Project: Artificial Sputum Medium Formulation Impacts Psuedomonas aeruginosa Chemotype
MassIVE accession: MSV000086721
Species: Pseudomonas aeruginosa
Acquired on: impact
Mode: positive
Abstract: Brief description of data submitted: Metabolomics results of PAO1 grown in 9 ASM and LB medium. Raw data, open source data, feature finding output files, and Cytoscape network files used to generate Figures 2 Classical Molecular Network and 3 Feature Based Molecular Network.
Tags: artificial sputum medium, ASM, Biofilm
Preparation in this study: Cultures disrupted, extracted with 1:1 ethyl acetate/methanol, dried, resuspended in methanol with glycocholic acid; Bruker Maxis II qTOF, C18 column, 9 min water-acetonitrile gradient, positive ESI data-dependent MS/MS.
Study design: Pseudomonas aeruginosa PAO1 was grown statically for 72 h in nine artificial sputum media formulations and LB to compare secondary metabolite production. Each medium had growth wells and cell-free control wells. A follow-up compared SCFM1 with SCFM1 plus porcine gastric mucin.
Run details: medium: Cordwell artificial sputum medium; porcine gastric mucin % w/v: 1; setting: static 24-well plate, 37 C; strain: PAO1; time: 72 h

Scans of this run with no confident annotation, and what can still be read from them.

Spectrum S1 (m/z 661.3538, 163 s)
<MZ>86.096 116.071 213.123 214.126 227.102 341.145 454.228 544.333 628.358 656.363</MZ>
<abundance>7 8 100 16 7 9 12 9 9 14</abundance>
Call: Small ions: 116.071 C5H10NO2+, 86.096 C5H12N+. Formula: undetermined. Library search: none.

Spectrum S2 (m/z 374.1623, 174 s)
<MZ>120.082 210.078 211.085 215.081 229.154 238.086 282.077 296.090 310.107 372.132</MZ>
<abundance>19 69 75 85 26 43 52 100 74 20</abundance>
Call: Formula: undetermined. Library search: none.

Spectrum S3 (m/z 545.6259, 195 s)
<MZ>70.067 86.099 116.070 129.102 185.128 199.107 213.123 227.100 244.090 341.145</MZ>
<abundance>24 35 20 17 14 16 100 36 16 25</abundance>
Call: Small ions: 116.070 C5H10NO2+. Formula: undetermined. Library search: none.

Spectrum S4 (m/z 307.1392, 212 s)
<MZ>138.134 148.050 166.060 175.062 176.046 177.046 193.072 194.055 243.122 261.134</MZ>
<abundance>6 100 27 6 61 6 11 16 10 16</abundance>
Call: Precursor loses CH2O2 to 261.134, CH2O2 + H2O to 243.122. Formula candidates: C14H19N4O4+ (score 0.53, explains 74%). The first would be C14H18N4O4 as [M+H]+. Under C14H19N4O4+: peaks explained: 261.134 C13H17N4O2+, 243.122 C13H15N4O+, 194.055 C8H8N3O3+, 193.072 C8H9N4O2+, 176.046 C8H6N3O2+, 166.060 C7H8N3O2+, 148.050 C7H6N3O+. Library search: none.

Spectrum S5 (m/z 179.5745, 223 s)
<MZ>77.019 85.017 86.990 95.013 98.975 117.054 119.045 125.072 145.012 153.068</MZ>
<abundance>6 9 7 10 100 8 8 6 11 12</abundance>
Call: Formula: undetermined. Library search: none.

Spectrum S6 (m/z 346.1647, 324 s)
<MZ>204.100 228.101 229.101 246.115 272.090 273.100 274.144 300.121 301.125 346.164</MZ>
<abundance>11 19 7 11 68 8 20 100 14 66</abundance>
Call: Precursor loses C2H6O to 300.121. Formula: undetermined. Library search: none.

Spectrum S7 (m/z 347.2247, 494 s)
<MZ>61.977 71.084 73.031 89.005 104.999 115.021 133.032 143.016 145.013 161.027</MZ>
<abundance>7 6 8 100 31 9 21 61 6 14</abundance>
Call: Tentatively 3-(3-dodecoxy-3-oxopropyl)sulfanylpropanoic acid, CCCCCCCCCCCCOC(=O)CCSCCC(=O)O or a related isomer (C18H34O4S, [M+H]+). Estimated probability 0.58.
Assigned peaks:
71.084 = C5H11+
89.005 = C3H5OS+
104.999 = C3H5O2S+
115.021 = C5H7OS+
133.032 = C5H9O2S+
143.016 = C6H7O2S+
161.027 = C6H9O3S+
Possible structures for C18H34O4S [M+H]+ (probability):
3-(3-dodecoxy-3-oxopropyl)sulfanylpropanoic acid, CCCCCCCCCCCCOC(=O)CCSCCC(=O)O, p=0.58
something else, p=0.42

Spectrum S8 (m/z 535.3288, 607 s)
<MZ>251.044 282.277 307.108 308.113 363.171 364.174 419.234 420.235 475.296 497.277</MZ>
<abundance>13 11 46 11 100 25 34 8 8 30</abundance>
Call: Ion formula probably C30H49NO5P+. What was isolated is the M+1 isotope of that ion. Estimated probability 0.59.

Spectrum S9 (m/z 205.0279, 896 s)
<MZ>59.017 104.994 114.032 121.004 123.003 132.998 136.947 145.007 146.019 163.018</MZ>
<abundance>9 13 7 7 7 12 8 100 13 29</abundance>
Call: Precursor loses C2H2O to 163.018, C2H4O2 to 145.007. Formula: undetermined. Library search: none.

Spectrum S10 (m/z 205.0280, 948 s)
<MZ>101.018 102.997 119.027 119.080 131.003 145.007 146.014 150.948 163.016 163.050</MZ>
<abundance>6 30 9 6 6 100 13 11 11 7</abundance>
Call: Precursor loses C2H4O2 to 145.007. Formula: undetermined. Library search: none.
